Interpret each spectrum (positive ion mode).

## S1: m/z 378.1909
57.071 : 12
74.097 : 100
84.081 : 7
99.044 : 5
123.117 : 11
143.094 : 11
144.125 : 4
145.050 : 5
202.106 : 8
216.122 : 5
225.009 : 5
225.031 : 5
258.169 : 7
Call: Small ions: 145.050 C6H9O4+, 123.117 C9H15+, 99.044 C5H7O2+, 84.081 C5H10N+, 74.097 C4H12N+. It comes off at 2.9 min.

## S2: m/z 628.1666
100.040 : 6 "C4H6NO2+"
146.044 : 5 "C5H8NO4+"
180.192 : 5
188.034 : 53 "C10H6NO3+"
201.066 : 9 "C11H9N2O2+"
207.054 : 29
220.146 : 21
225.043 : 4
225.065 : 100 "C13H9N2O2+"
229.061 : 21 "C12H9N2O3+"
259.071 : 31 "C13H11N2O4+"
259.098 : 5
267.853 : 5
356.085 : 7
374.090 : 8
392.339 : 5
404.107 : 42
590.553 : 6
Call: Best ion formula, uncertain: C31H26N5O10+. (p = 0.58). It comes off at 2.6 min.

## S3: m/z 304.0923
57.034 : 2
88.040 : 6 "C3H6NO2+"
178.050 : 5 "C9H8NO3+ loss of C5H6N2O2"
186.055 : 3
187.050 : 4
188.034 : 21 "C10H6NO3+ loss of C4H8N2O2"
201.065 : 48 "C11H9N2O2+ loss of C3H5NO3"
213.065 : 3
228.077 : 2
229.061 : 29 "C12H9N2O3+ loss of C2H5NO2"
231.076 : 32 "C12H11N2O3+ loss of C2H3NO2"
241.058 : 2
243.076 : 3
256.071 : 3
257.056 : 2
259.071 : 100 "C13H11N2O4+ loss of CH3NO"
276.097 : 5
304.092 : 39 "precursor"
Call: Best ion formula, uncertain: C14H14N3O5+. (p = 0.79). It comes off at 3.0 min.

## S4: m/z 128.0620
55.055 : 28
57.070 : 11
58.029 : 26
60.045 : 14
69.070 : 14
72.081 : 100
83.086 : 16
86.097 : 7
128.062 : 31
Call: Unknown. It comes off at 3.0 min.

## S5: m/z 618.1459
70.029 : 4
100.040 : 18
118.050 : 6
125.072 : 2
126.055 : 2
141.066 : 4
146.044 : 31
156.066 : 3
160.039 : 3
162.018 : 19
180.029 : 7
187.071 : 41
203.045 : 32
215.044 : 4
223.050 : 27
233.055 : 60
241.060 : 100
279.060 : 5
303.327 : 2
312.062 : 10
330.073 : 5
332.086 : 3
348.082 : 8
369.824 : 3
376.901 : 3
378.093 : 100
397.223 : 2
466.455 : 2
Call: Small ions: 118.050 C4H8NO3+, 100.040 C4H6NO2+. It comes off at 3.1 min.

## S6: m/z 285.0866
78.943 : 2
94.985 : 3
118.074 : 3
180.067 : 17
181.075 : 6 "C12H9N2+ loss of C3H4O4"
184.062 : 8
193.076 : 4
208.063 : 100 "C13H8N2O+•"
209.070 : 6
211.050 : 6 "C12H7N2O2+ loss of C3H6O2"
212.057 : 20
220.063 : 10 "C14H8N2O+•"
221.071 : 6 "C14H9N2O+ loss of CH2O2 + H2O"
226.071 : 4
235.049 : 7
236.058 : 13 "C14H8N2O2+•"
237.066 : 89 "C14H9N2O2+ loss of CH4O2"
238.072 : 11
239.082 : 5 "C14H11N2O2+ loss of CH2O2"
240.053 : 4
249.066 : 7 "C15H9N2O2+ loss of 2 H2O"
254.067 : 7
267.039 : 19
267.075 : 41
268.977 : 3
270.974 : 5
285.084 : 27 "precursor"
Call: Likely formula C15H12N2O4 ([M+H]+, ion C15H13N2O4+). (p = 0.84). It comes off at 2.6 min.
Structure candidates for C15H12N2O4 [M+H]+, most likely first: Griseoluteic acid, COc1ccc(CO)c2nc3cccc(C(=O)O)c3nc12 0.21; O=C(O)CN1c2ccccc2Nc2c(C(=O)O)cccc21 0.20; 5-(2-hydroxyacetyl)-5,10-dihydrophenazine-1-carboxylic acid, O=C(O)c1cccc2c1Nc1ccccc1N2C(=O)CO 0.05; not listed 0.54

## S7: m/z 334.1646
62.982 : 2
74.097 : 19 "C4H12N+"
109.124 : 2
115.039 : 3
129.069 : 5 "C10H9+"
130.065 : 100 "C9H8N+"
131.049 : 4 "C9H7O+"
132.081 : 3
155.085 : 8 "C12H11+ loss of C6H13NO5"
157.065 : 8 "C11H9O+ loss of C7H15NO4"
159.080 : 2
170.059 : 4
181.065 : 16 "C13H9O+ loss of C5H15NO4"
183.080 : 6 "C13H11O+ loss of C5H13NO4"
185.059 : 9 "C12H9O2+ loss of C6H15NO3"
199.075 : 9 "C13H11O2+ loss of C5H13NO3"
201.091 : 63 "C13H13O2+ loss of C5H11NO3"
227.069 : 6
245.081 : 6 "C14H13O4+ loss of C4H11NO"
Call: Best ion formula, uncertain: C18H24NO5+. (p = 0.87). It comes off at 3.1 min.

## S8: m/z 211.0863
70.066 : 22
86.097 : 26
98.060 : 9
123.080 : 3
138.128 : 2
141.069 : 2
154.073 : 2
155.085 : 8 "C12H11+ loss of CN2O"
155.154 : 3
165.069 : 3
169.100 : 2
182.084 : 100 "C12H10N2+•"
183.055 : 4
183.091 : 15 "C12H11N2+ loss of CO"
183.114 : 3
183.149 : 8
193.076 : 37 "C13H9N2+ loss of H2O"
193.099 : 3
211.087 : 98 "precursor"
Call: Likely formula C13H10N2O ([M+H]+, ion C13H11N2O+). (p = 0.90). It comes off at 3.0 min.
Structure candidates for C13H10N2O [M+H]+, most likely first: OC=Cc1nccc2c1[nH]c1ccccc12 (in silico) 0.07; 2-(9H-pyrido[3,4-b]indol-4-yl)acetaldehyde, O=CCc1cncc2[nH]c3ccccc3c12 0.03; not listed 0.90

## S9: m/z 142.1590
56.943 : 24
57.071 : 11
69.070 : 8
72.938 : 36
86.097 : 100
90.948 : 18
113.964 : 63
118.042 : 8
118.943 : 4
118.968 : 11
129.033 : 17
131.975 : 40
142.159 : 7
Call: The ion is C9H20N+. Much of the strong signal is not assigned to this ion. It comes off at 2.5 min.

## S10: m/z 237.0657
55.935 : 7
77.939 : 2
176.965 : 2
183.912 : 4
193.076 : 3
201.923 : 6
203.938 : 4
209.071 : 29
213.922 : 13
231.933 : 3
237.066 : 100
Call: Best ion formula, uncertain: C14H9N2O2+. This ion alone may not settle the call. It comes off at 2.4 min.

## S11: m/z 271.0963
57.034 : 18 "C3H5O+"
58.918 : 5
83.100 : 5
86.097 : 6
141.069 : 6
155.085 : 9 "C12H11+ loss of C4H4O4"
156.101 : 6
164.798 : 6
165.070 : 14 "C13H9+ loss of C3H6O4"
179.084 : 5
183.080 : 86 "C13H11O+ loss of C3H4O3"
193.064 : 5
199.249 : 5
201.088 : 5
207.079 : 7
211.075 : 85 "C14H11O2+ loss of C2H4O2"
225.066 : 11
225.091 : 11 "C15H13O2+ loss of CH2O2"
235.026 : 8
235.050 : 100
244.120 : 6
253.060 : 59
271.098 : 7 "precursor"
Call: The ion is C16H15O4+. (p = 0.99). It comes off at 2.8 min.

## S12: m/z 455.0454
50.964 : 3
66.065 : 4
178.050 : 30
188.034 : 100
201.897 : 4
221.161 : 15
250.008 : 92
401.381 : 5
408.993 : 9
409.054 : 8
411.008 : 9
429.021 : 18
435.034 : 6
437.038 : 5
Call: Ranked ion formulas (unconfirmed): C15H17N2NaO11P+ (62% of fragment height). It comes off at 3.1 min.

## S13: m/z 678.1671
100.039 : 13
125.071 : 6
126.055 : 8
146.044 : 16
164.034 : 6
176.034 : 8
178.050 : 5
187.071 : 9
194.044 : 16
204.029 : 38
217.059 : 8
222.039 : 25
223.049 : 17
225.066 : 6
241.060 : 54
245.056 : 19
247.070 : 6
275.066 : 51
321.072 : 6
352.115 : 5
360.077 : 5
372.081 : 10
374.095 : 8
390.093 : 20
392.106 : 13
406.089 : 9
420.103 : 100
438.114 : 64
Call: Small ions: 126.055 C6H8NO2+, 125.071 C6H9N2O+, 100.039 C4H6NO2+. It comes off at 2.8 min.

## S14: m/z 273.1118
92.955 : 11
120.138 : 10
129.070 : 12 "C10H9+ loss of C6H8O4"
131.049 : 10 "C9H7O+ loss of C7H10O3"
131.086 : 13 "C10H11+ loss of C6H6O4"
134.872 : 10
143.086 : 22 "C11H11+ loss of C5H6O4"
153.070 : 18 "C12H9+ loss of C4H8O4"
157.065 : 14 "C11H9O+ loss of C5H8O3"
167.085 : 24 "C13H11+ loss of C3H6O4"
171.080 : 23 "C12H11O+ loss of C4H6O3"
185.096 : 17 "C13H13O+ loss of C3H4O3"
195.081 : 19 "C14H11O+ loss of C2H6O3"
209.096 : 13 "C15H13O+ loss of CH2O2 + H2O"
213.091 : 28 "C14H13O2+ loss of C2H4O2"
215.070 : 18 "C13H11O3+ loss of C3H6O"
225.013 : 21
227.046 : 14
255.039 : 100
255.075 : 35
255.102 : 15 "C16H15O3+ loss of H2O"
Call: Best ion formula, uncertain: C16H17O4+. (p = 0.85). It comes off at 2.7 min.

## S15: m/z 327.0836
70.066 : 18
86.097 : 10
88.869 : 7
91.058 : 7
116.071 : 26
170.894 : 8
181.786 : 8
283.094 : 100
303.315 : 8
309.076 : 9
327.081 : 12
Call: Mass differences fit CO2 to 283.094. Small ions: 116.071 C5H10NO2+, 86.097 C5H12N+, 70.066 C4H8N+. Often a marker: 70.066 (proline immonium); isomers are possible. It comes off at 2.9 min.

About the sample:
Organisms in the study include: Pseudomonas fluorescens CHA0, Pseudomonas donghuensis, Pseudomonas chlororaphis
Acquired on: Q Exactive HF
Preparation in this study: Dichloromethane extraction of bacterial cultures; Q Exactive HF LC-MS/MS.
Extract: dichloromethane
Data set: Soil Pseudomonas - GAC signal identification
Tags: pseudomonas, two component system, biocontrol, antifungal
